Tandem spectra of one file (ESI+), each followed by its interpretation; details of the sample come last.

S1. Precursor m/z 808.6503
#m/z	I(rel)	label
97.1016	48	C7H13+
199.1687	150	C12H23O2+
227.2000	999	C14H27O2+
228.2009	111
255.2321	629	C16H31O2+
256.2337	94
283.2617	899	C18H35O2+
284.2665	170
309.2820	72
311.2910	51	C20H39O2+
535.2740	78
585.4051	48
805.5840	54
808.6514	523	precursor
Interpretation: [M+NH4]+ of C44H86O11; a weak lead is CCCCCCCCCCCCCCCC(=O)OCCOCCOCCOCCOCCOCCOCCOCCOC(=O)CCCCCCCCCCC or something close to it. Likely class: Glycerolipids. A better scan would help confirm this. Estimated probability 0.51. Retention time: 550 s.
Possible structures for C44H86O11 [M+NH4]+ (probability): 0.51 CCCCCCCCCCCCCCCC(=O)OCCOCCOCCOCCOCCOCCOCCOCCOC(=O)CCCCCCCCCCC | 0.03 CCCCCCCCCCCCCCCCCC(=O)OCCOCCOCCOCCOCCOCCOCCOCCOC(=O)CCCCCCCCC | 0.46 something else

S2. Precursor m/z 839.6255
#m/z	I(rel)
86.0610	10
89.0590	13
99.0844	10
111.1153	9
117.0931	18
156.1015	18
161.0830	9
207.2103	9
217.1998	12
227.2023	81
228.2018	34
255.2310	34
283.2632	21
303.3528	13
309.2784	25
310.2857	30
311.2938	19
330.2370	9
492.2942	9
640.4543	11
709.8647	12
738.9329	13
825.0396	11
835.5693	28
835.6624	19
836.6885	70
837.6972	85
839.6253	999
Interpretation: Low-mass fragments fit 156.1015 C8H14NO2+, 111.1153 C8H15+, 89.0590 C4H9O2+. Commonly read as 89.0590 (polyethylene glycol unit), though other structures fit. Retention time: 553 s.

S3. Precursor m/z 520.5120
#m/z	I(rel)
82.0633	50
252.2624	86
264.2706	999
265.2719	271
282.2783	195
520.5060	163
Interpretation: Tentative composition C34H66NO2+. A better scan would help confirm this. Retention time: 557 s.

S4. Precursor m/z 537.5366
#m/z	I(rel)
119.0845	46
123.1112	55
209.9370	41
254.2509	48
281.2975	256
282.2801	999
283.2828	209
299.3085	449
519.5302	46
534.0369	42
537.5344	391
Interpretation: Tentative composition C34H69N2O2+. A better scan would help confirm this. Retention time: 593 s.

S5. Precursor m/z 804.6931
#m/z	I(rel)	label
283.2631	936	C18H35O2+
284.2664	180
311.2948	999	C20H39O2+
312.2996	196
804.6952	358	precursor
Interpretation: [M+NH4]+ of C46H90O9; probably CCCCCCCCCCCCCCCCCC(=O)OCCOCCOCCOCCOCCOCCOC(=O)CCCCCCCCCCCCCCC or a near isomer. Estimated probability 0.73. Retention time: 603 s.
Possible structures for C46H90O9 [M+NH4]+ (probability): 0.73 CCCCCCCCCCCCCCCCCC(=O)OCCOCCOCCOCCOCCOCCOC(=O)CCCCCCCCCCCCCCC | 0.27 something else

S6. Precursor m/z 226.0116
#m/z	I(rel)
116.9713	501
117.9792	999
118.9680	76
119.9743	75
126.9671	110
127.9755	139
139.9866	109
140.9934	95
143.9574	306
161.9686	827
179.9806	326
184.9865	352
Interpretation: Reads as inorganic or metal-containing ion. Estimated probability 0.80. Retention time: 612 s.

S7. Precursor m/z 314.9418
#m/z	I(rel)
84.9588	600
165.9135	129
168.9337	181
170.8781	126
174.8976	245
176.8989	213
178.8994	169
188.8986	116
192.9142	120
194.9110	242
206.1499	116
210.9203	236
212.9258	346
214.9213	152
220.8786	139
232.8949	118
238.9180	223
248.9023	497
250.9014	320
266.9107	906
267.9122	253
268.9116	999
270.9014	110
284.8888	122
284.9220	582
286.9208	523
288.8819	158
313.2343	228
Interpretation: Reads as inorganic or metal-containing ion. Estimated probability 0.65. Retention time: 613 s.

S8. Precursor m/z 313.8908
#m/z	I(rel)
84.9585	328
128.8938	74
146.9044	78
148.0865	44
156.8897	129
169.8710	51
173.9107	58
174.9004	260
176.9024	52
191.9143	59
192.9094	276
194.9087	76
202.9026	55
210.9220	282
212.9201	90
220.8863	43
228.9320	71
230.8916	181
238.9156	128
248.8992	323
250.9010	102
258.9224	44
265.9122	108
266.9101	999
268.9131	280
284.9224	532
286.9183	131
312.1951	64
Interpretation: Reads as inorganic or metal-containing ion. Estimated probability 0.80. Retention time: 614 s.

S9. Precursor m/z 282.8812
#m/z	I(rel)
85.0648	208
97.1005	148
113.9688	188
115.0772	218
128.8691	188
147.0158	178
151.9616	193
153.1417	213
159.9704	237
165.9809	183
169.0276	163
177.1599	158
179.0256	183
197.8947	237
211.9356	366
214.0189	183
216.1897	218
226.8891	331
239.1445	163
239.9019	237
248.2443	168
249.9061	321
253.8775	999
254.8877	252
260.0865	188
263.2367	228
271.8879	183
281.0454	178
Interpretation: Tentative composition C5H2Cl2KO7+. Some main peaks are unassigned, so the spectrum may be mixed. Retention time: 631 s.

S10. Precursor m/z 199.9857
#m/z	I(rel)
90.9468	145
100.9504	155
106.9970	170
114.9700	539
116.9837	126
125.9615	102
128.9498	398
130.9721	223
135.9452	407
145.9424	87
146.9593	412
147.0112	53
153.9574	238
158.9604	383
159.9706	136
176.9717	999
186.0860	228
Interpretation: Reads as inorganic or metal-containing ion. Estimated probability 0.80. Retention time: 775 s.

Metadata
Species: Homo sapiens
Instrument: maXis
Material: feces (swab extract)
Extract: 90% ethanol
Project: AMG 500 09202016
Repository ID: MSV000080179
